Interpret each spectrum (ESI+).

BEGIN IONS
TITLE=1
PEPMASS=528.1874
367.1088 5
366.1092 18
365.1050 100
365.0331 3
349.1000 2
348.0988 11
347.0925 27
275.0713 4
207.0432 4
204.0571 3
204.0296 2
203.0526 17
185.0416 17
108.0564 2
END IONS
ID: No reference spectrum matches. Formula candidates: C24H34NO10S+ 0.09. RT 0.2 min.

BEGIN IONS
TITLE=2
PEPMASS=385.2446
272.1610 19 C12H22N3O4+ (C6H11NO lost)
238.0882 7
226.1559 12 C11H20N3O2+ (C7H13NO3 lost)
220.0789 16
216.1429 9
215.1400 100 C10H19N2O3+ (C8H14N2O2 lost)
207.0670 6
197.1285 7 C10H17N2O2+ (C8H16N2O3 lost)
190.0877 6 C11H12NO2+ (C7H21N3O3 lost)
175.0348 8 C5H7N2O5+
169.1332 11 C9H17N2O+
160.0455 9
157.0776 8 C10H9N2+
156.0875 9
155.0818 68 C7H11N2O2+
147.0454 8 C9H7O2+
129.0993 7
128.0876 9
127.0863 81 C6H11N2O+
116.0703 11 C5H10NO2+
114.0388 6
106.0643 6 C7H8N+
END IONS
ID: Best ion formula, uncertain: C18H33N4O5+. RT 1.9 min.

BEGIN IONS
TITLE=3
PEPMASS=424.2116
424.2081 27 precursor
406.1955 12
321.2643 10
320.2489 11
299.1413 12
292.0815 10
260.1789 9
259.0687 13
254.2422 12
213.0990 12
173.9870 10 C5H4NO4S+
156.0739 16
150.0027 15 C7H4NOS+
148.0037 100
143.0892 12 C8H15S+
133.0651 10 C9H9O+
126.0237 10 C2H8NO3S+
121.1009 11 C9H13+
109.1023 14 C8H13+
107.0904 10
104.1003 10
92.0599 11
END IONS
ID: Tentatively the lipid FA 18:3;O amide of taurine (C20H35NO5S, [M+Na]+). This ion alone may not settle the call. RT 2.8 min.

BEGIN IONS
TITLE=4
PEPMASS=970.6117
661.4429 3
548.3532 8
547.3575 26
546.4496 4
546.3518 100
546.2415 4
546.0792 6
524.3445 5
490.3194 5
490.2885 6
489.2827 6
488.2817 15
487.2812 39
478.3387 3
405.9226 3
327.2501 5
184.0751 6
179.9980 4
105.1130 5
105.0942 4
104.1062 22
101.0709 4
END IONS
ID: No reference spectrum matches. No formula scored well. Fragments with one fitting formula: 105.1130 C3H13N4+, 104.1062 C5H14NO+. RT 4.4 min.

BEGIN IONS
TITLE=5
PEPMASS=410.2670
239.2335 10
239.0414 7
222.2266 6
179.1654 7
173.1344 6 C13H17+
165.0912 9 C10H13O2+
162.1419 6
157.0156 6
155.0103 100 C3H8O5P+
137.1337 20 C10H17+
129.0687 6 C10H9+
126.0169 6 C5H4NO3+
123.1232 6
121.0987 7
109.1007 7 C8H13+
99.1164 7 C7H15+
98.9836 51 H4O4P+
97.1026 13 C7H13+
95.0846 16 C7H11+
85.0672 6
81.0676 7
79.0556 7 C6H7+
END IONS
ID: The ion is C19H41NO6P+. A better scan would help confirm this. RT 4.6 min.

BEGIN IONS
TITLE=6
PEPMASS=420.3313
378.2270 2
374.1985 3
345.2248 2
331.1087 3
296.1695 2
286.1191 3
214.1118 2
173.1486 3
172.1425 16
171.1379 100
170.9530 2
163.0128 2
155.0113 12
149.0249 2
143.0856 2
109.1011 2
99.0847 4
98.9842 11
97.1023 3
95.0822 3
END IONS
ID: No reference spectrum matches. Formula candidates: C22H46NO6+ 0.36. RT 5.7 min.

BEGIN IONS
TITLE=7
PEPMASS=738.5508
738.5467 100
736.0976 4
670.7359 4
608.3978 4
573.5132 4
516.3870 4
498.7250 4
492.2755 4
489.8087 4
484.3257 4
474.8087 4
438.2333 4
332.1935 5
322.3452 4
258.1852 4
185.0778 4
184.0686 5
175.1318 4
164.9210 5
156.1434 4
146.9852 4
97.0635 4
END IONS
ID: The ion is C40H77NNaO9+. This ion alone may not settle the call. RT 7.3 min.

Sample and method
Species: Mus musculus
MS platform: impact
Sample: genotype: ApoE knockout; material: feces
Study: ApoE-Knockout Mice Hypoxia Antibiotics
